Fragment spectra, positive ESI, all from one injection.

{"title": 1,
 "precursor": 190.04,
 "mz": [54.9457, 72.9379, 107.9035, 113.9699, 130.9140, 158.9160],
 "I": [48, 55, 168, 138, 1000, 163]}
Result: Reads as inorganic or metal-containing ion. A better scan would help confirm this. RT = 24 s

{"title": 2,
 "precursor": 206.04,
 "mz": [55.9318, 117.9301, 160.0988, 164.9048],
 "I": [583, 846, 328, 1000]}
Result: Reads as inorganic or metal-containing ion. A better scan would help confirm this. RT = 24 s

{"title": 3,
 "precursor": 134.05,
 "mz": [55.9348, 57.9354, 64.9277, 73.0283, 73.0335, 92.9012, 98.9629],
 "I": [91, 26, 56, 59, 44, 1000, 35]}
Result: Reads as inorganic or metal-containing ion. RT = 24 s

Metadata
Species: Mus musculus
Acquired on: ABI Sciex 5600 TripleTOF
Material: serum
Genotype: Ahr heterozygous (Ahr+/-)
Treatment: none (chow diet)
Run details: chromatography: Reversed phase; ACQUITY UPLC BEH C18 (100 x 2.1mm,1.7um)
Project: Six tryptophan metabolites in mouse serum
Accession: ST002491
